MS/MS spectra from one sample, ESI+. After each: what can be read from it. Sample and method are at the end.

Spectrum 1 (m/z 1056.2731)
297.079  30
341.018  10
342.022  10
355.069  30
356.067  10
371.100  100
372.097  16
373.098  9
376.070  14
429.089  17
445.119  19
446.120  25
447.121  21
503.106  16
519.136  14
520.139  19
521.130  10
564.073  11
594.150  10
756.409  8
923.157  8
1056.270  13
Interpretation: Likely siloxane background ion. A better scan would help confirm this. RT 17.5 min.

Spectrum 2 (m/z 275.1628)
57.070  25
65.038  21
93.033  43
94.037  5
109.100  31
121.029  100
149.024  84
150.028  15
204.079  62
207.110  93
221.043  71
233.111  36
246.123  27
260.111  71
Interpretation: Best ion formula, uncertain: C17H23O3+. Another ion of the same compound would help confirm this. RT 17.5 min.

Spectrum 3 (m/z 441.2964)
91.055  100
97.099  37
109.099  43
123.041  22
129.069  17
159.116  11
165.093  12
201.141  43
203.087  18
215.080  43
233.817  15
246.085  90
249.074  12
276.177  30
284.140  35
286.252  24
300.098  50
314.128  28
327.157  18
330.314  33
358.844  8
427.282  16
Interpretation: Best ion formula, uncertain: C26H42NaO4+. A better scan would help confirm this. RT 17.5 min.

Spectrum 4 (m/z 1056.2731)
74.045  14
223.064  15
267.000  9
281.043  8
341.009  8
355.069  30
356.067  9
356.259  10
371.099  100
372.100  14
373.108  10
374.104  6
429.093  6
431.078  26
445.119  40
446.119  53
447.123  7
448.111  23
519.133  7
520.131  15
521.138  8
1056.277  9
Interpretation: Likely siloxane background ion. A better scan would help confirm this. RT 17.5 min.

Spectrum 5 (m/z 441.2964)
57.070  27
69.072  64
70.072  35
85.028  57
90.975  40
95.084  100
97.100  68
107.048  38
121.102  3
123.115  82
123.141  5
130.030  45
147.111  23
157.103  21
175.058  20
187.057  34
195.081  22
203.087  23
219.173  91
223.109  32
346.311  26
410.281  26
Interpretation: Best ion formula, uncertain: C26H42NaO4+. Class: Benzene and substituted derivatives. A better scan would help confirm this. RT 17.5 min.
Assigned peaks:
57.070 C4H9+
85.028 C4H5O2+
97.100 C7H13+
107.048 C7H7O+
195.081 C14H11O+
223.109 C14H16NaO+
Candidates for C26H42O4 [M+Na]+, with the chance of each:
Diisononyl phthalate, CC(C)CCCCCCOC(=O)c1ccccc1C(=O)OCCCCCCC(C)C (0.30)
Bis(3,5,5-trimethylhexyl) phthalate, CC(CCOC(=O)c1ccccc1C(=O)OCCC(C)CC(C)(C)C)CC(C)(C)C (0.03)
something else (0.67)

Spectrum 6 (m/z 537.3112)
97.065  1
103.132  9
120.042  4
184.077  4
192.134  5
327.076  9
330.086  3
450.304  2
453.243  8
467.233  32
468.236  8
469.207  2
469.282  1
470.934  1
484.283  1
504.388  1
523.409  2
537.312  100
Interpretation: Ion C33H46O4P+, likely [M+H]+ of C33H45O4P; structure open. A better scan would help confirm this. RT 17.5 min.
Assigned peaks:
327.076 C18H16O4P+
467.233 C28H36O4P+ (C5H10 lost)
537.312 precursor
Candidates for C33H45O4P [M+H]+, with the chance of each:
tris[4-(2-methylbutan-2-yl)phenyl] phosphate, CCC(C)(C)c1ccc(OP(=O)(Oc2ccc(C(C)(C)CC)cc2)Oc2ccc(C(C)(C)CC)cc2)cc1 (0.25)
tris[2-(2-methylbutan-2-yl)phenyl] phosphate, CCC(C)(C)c1ccccc1OP(=O)(Oc1ccccc1C(C)(C)CC)Oc1ccccc1C(C)(C)CC (0.03)
something else (0.72)

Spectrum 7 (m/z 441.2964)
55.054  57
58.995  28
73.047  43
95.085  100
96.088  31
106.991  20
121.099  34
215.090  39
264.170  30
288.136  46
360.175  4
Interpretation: Best ion formula, uncertain: C26H42NaO4+. Class: Benzene and substituted derivatives. A better scan would help confirm this. RT 17.5 min.
Assigned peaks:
55.054 C4H7+
95.085 C7H11+
Candidates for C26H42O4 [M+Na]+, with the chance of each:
Diisononyl phthalate, CC(C)CCCCCCOC(=O)c1ccccc1C(=O)OCCCCCCC(C)C (0.30)
Bis(3,5,5-trimethylhexyl) phthalate, CC(CCOC(=O)c1ccccc1C(=O)OCCC(C)CC(C)(C)C)CC(C)(C)C (0.03)
something else (0.67)

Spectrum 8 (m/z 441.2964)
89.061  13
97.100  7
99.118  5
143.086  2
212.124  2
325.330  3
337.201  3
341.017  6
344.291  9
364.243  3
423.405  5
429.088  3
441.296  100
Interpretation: Best ion formula, uncertain: C26H42NaO4+. A better scan would help confirm this. RT 17.5 min.

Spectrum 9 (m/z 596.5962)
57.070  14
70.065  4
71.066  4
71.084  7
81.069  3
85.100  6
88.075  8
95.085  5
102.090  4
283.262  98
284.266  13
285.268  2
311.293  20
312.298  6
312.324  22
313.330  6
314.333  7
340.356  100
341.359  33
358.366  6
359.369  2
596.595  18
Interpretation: Best ion formula, uncertain: C38H78NO3+. RT 17.5 min.
Assigned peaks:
57.070 C4H9+
71.084 C5H11+
88.075 C4H10NO+
95.085 C7H11+
283.262 C18H35O2+
311.293 C20H39O2+
312.324 C20H42NO+
340.356 C22H46NO+
358.366 C22H48NO2+
596.595 precursor

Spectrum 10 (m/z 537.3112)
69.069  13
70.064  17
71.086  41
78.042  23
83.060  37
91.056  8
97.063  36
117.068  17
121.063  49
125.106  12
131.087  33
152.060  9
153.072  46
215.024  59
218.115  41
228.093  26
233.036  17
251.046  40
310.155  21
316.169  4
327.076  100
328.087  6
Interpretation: Small ions: 83.060 C4H7N2+, 71.086 C5H11+, 69.069 C5H9+. RT 17.5 min.

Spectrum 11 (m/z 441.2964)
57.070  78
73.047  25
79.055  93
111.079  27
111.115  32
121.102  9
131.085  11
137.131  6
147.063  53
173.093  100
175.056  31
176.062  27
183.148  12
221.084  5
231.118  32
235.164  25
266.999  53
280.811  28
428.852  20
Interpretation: Best ion formula, uncertain: C26H42NaO4+. A better scan would help confirm this. RT 17.5 min.

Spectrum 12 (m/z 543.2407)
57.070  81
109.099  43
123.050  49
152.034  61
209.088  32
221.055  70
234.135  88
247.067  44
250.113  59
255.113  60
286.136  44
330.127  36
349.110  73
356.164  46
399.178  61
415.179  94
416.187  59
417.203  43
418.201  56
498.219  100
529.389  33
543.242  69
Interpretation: Losses from the precursor: CH3NO to 498.219. Small ions: 57.070 C4H9+. RT 17.5 min.

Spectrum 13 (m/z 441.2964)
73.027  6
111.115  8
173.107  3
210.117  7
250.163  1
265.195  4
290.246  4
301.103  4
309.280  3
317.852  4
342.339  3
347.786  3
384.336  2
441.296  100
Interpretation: Best ion formula, uncertain: C26H42NaO4+. A better scan would help confirm this. RT 17.5 min.

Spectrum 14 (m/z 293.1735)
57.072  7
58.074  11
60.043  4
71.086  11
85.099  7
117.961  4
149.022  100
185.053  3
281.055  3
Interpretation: The ion is C17H25O4+. A better scan would help confirm this. RT 17.5 min.

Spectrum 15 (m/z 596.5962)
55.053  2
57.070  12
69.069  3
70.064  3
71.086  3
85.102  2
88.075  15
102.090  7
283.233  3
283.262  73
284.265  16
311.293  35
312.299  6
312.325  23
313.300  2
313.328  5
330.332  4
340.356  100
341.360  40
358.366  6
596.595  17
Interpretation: Best ion formula, uncertain: C38H78NO3+. RT 17.5 min.
Assigned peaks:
57.070 C4H9+
88.075 C4H10NO+
283.262 C18H35O2+
311.293 C20H39O2+
312.325 C20H42NO+
340.356 C22H46NO+
358.366 C22H48NO2+
596.595 precursor

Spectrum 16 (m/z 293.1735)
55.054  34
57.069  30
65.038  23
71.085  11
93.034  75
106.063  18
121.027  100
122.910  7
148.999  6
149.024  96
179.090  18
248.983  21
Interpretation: Ion C17H25O4+, likely [M+H]+ of C17H24O4; structure open. Class: Benzene and substituted derivatives. RT 17.4 min.
Assigned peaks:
55.054 C4H7+
57.069 C4H9+
65.038 C5H5+
71.085 C5H11+
93.034 C6H5O+
149.024 C8H5O3+
Candidates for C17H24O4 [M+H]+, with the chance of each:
monoisononyl phthalate, CC(C)CCCCCCOC(=O)c1ccccc1C(=O)O (0.12)
2-nonoxycarbonylbenzoic acid, CCCCCCCCCOC(=O)c1ccccc1C(=O)O (0.08)
something else (0.80)

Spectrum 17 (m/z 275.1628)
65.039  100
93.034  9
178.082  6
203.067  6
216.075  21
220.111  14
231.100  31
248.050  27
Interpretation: Best ion formula, uncertain: C17H23O3+. Another ion of the same compound would help confirm this. RT 17.5 min.
Assigned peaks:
65.039 C5H5+
93.034 C6H5O+
231.100 C14H15O3+ (C3H8 lost)

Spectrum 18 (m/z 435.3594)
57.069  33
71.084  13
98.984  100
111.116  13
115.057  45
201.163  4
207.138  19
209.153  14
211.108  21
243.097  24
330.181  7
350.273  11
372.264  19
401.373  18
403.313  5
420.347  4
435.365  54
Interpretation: Losses from the precursor: H2S to 401.373. Small ions: 71.084 C5H11+. RT 17.6 min.

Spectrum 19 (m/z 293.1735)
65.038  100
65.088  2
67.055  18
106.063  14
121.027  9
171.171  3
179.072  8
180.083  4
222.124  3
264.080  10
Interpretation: Best ion formula, uncertain: C17H25O4+. RT 17.6 min.
Assigned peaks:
65.038 C5H5+
Candidates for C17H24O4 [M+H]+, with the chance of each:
(1-ethoxycyclopentyl)-[2-(2-methoxyethoxy)phenyl]methanone, CCOC1(C(=O)c2ccccc2OCCOC)CCCC1 (0.08)
monoisononyl phthalate, CC(C)CCCCCCOC(=O)c1ccccc1C(=O)O (0.04)
something else (0.88)

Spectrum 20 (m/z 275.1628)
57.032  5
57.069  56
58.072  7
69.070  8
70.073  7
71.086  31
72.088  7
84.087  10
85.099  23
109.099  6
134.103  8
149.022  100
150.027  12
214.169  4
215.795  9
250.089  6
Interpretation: Best ion formula, uncertain: C17H23O3+. Another ion of the same compound would help confirm this. RT 17.5 min.

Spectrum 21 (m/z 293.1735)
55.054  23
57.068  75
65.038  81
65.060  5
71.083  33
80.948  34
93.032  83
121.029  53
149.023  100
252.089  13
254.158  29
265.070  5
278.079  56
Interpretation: The ion is C17H25O4+. A better scan would help confirm this. RT 17.6 min.

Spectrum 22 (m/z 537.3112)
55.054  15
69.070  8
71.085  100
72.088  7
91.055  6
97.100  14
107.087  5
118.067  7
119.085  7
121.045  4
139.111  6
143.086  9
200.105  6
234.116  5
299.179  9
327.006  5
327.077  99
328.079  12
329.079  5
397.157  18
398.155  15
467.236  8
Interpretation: Best ion formula, uncertain: C33H46O4P+. RT 17.5 min.
Assigned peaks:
55.054 C4H7+
69.070 C5H9+
71.085 C5H11+
97.100 C7H13+
119.085 C9H11+
139.111 C9H15O+
143.086 C11H11+
299.179 C23H23+
327.077 C18H16O4P+
397.157 C23H26O4P+
467.236 C28H36O4P+ (C5H10 lost)

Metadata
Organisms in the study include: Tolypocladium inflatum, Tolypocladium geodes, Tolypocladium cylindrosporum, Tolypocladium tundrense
Mass spectrometer: 6545 Q-TOF LC/MS
Study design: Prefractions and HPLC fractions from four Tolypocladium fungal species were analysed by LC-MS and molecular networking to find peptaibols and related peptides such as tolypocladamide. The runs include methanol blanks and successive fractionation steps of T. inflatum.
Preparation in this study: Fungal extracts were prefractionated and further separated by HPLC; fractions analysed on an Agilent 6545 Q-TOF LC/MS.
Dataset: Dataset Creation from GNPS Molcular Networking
